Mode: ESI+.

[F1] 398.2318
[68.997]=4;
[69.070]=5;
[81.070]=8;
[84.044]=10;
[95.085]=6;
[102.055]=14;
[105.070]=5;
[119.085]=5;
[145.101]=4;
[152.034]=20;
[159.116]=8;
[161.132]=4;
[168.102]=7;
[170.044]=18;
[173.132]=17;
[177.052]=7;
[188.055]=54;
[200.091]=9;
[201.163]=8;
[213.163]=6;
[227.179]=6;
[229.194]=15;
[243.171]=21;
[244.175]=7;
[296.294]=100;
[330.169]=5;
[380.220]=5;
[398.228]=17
The ion is C24H32NO4+. Possibly formed in the source. Some main peaks are unassigned, so the spectrum may be mixed. RT = 6.4 min

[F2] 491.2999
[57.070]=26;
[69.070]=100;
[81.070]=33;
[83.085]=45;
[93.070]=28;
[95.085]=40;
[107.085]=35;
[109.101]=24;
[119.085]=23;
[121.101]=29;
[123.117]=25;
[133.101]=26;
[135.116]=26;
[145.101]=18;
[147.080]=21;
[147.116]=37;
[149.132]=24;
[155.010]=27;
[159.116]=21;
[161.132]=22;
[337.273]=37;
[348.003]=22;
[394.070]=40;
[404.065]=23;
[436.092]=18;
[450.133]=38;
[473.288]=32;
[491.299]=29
The ion is C28H43O7+. This scan alone may not settle the call. Estimated probability 0.91. RT = 6.5 min.
Fragment ions: m/z 57.070 C4H9+; m/z 69.070 C5H9+; m/z 81.070 C6H9+; m/z 83.085 C6H11+; m/z 93.070 C7H9+; m/z 95.085 C7H11+; m/z 107.085 C8H11+; m/z 109.101 C8H13+; m/z 119.085 C9H11+; m/z 121.101 C9H13+; m/z 123.117 C9H15+; m/z 133.101 C10H13+; m/z 135.116 C10H15+; m/z 145.101 C11H13+; m/z 147.080 C10H11O+; m/z 147.116 C11H15+; m/z 149.132 C11H17+; m/z 159.116 C12H15+; m/z 161.132 C12H17+; m/z 337.273 C21H37O3+; m/z 473.288 C28H41O6+ loss of H2O; m/z 491.299 precursor

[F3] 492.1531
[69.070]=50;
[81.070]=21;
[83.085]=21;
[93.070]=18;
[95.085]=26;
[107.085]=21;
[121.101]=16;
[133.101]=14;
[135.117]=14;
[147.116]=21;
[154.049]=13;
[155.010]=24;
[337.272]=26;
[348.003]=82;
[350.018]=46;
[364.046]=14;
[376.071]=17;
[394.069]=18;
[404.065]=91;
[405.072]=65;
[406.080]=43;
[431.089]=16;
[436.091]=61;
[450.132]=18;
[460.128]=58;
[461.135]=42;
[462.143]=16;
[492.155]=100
Neutral losses: CH2O to 462.143, CH4O to 460.128, C4H8 to 436.091. Small ions: 154.049 C7H8NO3+, 147.116 C11H15+, 135.117 C10H15+, 133.101 C10H13+, 121.101 C9H13+, 107.085 C8H11+, 95.085 C7H11+, 93.070 C7H9+, 83.085 C6H11+, 81.070 C6H9+, 69.070 C5H9+. RT = 6.4 min

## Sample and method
Organism: Alternaria
MS platform: Q Exactive
Material: fungal culture extract
Extract: ethyl acetate
Method: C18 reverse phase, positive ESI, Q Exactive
Time: 3 weeks
Dataset: Chemical and Genetic Fungal Diversity
